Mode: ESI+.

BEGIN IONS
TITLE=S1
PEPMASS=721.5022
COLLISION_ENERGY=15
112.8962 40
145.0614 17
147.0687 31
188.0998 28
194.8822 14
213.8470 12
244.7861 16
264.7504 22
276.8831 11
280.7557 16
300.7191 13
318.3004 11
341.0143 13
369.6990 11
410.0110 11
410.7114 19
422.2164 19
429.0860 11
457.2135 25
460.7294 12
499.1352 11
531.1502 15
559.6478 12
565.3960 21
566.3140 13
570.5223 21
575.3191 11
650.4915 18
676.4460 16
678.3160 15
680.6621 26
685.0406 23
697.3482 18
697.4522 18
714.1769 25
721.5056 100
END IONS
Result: Neutral losses: C2H7N to 676.4460. Observed at 13 s.

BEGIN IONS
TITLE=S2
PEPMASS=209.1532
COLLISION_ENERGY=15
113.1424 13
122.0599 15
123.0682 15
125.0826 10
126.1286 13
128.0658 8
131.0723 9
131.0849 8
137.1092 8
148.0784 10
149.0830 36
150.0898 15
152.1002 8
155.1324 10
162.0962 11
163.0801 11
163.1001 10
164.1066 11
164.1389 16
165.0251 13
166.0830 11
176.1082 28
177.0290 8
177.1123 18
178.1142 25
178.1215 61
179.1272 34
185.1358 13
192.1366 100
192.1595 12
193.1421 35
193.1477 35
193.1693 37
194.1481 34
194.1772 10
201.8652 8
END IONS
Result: Best ion formula, uncertain: C13H21O2+. This ion alone may not settle the call. Some main peaks are unassigned, so the spectrum may be mixed. Observed at 113 s.

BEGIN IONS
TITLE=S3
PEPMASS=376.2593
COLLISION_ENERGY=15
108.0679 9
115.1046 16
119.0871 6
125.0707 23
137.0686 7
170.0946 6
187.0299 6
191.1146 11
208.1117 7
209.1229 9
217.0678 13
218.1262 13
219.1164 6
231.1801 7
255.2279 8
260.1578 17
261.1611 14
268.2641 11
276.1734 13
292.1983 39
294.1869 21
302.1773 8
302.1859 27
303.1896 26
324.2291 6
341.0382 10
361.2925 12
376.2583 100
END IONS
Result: Best ion formula, uncertain: C21H34N3O3+. The call may need more than this one scan. Observed at 128 s.

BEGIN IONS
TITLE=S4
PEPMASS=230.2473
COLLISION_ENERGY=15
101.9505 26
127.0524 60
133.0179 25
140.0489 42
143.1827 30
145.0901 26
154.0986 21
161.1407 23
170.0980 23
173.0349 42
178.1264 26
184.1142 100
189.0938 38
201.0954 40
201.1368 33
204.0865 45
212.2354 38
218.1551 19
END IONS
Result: Best ion formula, uncertain: C14H32NO+. Some main peaks are unassigned, so the spectrum may be mixed. Observed at 138 s.

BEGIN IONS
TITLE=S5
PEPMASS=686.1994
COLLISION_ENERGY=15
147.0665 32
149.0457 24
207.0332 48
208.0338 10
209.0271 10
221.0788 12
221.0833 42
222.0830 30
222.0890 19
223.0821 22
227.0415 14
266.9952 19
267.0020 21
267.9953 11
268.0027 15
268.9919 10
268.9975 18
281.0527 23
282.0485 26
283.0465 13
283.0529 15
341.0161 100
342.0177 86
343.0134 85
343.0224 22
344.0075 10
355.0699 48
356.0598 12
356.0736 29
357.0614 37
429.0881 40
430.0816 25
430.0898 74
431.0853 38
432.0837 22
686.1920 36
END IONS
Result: Fragments with one fitting formula: 149.0457 C6H5N4O+, 147.0665 C7H7N4+. Observed at 159 s.

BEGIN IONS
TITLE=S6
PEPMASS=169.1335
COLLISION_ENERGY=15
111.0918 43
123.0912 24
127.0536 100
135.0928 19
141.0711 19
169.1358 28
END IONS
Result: Neutral losses: C2H6O to 123.0912. Fragments with one fitting formula: 123.0912 C7H11N2+, 111.0918 C6H11N2+. Observed at 173 s.

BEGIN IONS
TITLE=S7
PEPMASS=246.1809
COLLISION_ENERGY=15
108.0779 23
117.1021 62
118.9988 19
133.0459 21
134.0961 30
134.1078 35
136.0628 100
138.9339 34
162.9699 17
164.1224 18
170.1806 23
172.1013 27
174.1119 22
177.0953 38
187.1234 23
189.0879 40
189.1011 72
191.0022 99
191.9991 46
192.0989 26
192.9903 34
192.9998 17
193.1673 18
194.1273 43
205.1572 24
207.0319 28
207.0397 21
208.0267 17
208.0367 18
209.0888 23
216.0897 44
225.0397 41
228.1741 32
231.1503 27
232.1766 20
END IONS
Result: Fragments with one fitting formula: 117.1021 C5H13N2O+. Observed at 178 s.

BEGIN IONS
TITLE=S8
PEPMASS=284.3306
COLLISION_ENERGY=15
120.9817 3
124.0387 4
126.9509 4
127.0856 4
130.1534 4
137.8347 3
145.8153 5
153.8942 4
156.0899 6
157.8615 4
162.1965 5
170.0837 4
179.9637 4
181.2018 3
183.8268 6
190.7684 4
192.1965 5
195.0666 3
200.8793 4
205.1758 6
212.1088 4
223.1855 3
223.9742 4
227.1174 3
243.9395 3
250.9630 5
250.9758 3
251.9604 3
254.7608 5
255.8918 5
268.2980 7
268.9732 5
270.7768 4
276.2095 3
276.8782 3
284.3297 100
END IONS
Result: Best ion formula, uncertain: C19H42N+. Observed at 225 s.

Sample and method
Mass spectrometer: Waters SYNAPT G2-S
